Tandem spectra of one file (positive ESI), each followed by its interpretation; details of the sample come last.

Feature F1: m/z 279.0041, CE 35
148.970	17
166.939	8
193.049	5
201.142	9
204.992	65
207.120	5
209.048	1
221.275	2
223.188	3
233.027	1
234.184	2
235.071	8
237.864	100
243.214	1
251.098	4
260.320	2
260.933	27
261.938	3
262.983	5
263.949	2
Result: Reads as inorganic or metal-containing ion. This scan alone may not settle the call. Elutes at 13.5 min.

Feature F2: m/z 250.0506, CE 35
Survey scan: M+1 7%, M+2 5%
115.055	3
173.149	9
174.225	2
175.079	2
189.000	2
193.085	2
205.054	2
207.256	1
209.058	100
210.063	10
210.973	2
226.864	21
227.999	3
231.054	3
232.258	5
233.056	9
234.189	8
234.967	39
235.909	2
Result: Reads as inorganic or metal-containing ion. This scan alone may not settle the call. Elutes at 13.7 min.

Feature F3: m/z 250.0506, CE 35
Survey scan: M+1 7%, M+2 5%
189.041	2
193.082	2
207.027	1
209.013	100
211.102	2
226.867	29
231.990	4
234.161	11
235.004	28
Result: Reads as inorganic or metal-containing ion. This scan alone may not settle the call. Elutes at 13.5 min.

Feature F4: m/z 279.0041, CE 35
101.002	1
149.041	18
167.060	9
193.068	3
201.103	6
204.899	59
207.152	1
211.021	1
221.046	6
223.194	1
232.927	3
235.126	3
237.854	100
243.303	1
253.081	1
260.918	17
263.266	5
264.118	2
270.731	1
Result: Reads as inorganic or metal-containing ion. This scan alone may not settle the call. Elutes at 13.7 min.

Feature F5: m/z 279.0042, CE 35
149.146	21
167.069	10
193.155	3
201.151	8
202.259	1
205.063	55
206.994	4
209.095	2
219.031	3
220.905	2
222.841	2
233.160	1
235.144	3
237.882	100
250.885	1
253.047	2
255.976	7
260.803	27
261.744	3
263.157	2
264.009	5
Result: Reads as inorganic or metal-containing ion. This scan alone may not settle the call. Elutes at 13.7 min.

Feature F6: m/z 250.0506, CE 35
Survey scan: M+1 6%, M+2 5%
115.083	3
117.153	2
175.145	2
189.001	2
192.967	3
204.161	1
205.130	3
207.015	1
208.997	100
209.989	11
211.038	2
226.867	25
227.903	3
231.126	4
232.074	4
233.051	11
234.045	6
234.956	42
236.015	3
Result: Reads as inorganic or metal-containing ion. This scan alone may not settle the call. Elutes at 13.6 min.

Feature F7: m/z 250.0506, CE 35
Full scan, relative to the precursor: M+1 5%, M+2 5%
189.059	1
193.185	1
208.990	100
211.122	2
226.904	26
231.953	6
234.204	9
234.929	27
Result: Reads as inorganic or metal-containing ion. This scan alone may not settle the call. Elutes at 13.4 min.

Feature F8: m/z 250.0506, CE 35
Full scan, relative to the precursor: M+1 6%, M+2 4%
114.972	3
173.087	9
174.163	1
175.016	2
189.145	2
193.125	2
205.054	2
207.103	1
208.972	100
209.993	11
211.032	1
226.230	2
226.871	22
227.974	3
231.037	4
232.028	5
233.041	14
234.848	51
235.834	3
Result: Reads as inorganic or metal-containing ion. This scan alone may not settle the call. Elutes at 13.5 min.

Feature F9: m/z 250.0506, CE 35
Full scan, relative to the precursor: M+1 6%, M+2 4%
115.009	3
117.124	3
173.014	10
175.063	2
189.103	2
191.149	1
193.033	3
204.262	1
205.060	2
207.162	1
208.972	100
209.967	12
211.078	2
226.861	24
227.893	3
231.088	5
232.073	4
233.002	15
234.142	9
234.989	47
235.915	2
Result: Reads as inorganic or metal-containing ion. This scan alone may not settle the call. Elutes at 13.3 min.

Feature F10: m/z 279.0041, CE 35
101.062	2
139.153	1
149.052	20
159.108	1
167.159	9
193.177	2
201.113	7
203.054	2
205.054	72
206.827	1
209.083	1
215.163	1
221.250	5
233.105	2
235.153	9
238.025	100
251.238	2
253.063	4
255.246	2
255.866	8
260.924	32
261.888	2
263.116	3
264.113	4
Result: Reads as inorganic or metal-containing ion. This scan alone may not settle the call. Elutes at 13.5 min.

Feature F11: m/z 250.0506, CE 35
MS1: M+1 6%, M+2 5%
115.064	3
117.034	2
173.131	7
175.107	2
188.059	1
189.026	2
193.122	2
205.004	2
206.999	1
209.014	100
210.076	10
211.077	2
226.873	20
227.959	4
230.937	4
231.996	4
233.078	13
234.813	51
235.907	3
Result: Reads as inorganic or metal-containing ion. This scan alone may not settle the call. Elutes at 13.6 min.

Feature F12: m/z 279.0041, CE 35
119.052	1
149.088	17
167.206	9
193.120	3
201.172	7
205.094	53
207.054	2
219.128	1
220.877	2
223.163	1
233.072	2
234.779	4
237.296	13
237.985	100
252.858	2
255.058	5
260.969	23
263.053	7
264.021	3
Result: Reads as inorganic or metal-containing ion. This scan alone may not settle the call. Elutes at 13.4 min.

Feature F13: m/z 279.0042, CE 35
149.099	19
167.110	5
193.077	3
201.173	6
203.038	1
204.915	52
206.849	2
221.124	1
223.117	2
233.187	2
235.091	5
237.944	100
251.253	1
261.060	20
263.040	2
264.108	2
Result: Reads as inorganic or metal-containing ion. This scan alone may not settle the call. Elutes at 13.6 min.

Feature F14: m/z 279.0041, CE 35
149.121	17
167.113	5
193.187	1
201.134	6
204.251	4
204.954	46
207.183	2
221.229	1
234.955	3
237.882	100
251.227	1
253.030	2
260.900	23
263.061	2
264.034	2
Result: Reads as inorganic or metal-containing ion. This scan alone may not settle the call. Elutes at 13.3 min.

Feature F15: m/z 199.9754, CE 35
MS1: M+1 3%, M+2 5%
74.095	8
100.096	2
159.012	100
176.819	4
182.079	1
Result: Reads as inorganic or metal-containing ion. This scan alone may not settle the call. Elutes at 13.6 min.

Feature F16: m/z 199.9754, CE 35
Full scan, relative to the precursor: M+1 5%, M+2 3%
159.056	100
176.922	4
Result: Reads as inorganic or metal-containing ion. This scan alone may not settle the call. Elutes at 13.6 min.

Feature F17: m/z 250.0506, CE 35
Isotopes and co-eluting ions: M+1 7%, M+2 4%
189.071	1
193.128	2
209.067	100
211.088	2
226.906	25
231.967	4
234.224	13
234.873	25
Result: Reads as inorganic or metal-containing ion. This scan alone may not settle the call. Elutes at 13.4 min.

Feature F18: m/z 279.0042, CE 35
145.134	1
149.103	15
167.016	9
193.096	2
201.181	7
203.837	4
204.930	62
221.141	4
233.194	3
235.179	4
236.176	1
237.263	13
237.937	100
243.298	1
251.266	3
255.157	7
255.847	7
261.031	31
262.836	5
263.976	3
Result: Reads as inorganic or metal-containing ion. This scan alone may not settle the call. Elutes at 13.4 min.

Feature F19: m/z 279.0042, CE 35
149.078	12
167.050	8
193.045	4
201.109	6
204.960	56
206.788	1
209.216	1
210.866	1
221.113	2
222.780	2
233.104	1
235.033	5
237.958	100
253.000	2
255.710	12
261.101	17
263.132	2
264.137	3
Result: Reads as inorganic or metal-containing ion. This scan alone may not settle the call. Elutes at 13.6 min.

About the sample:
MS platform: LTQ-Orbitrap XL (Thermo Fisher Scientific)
Sample: a blank or control run
Title: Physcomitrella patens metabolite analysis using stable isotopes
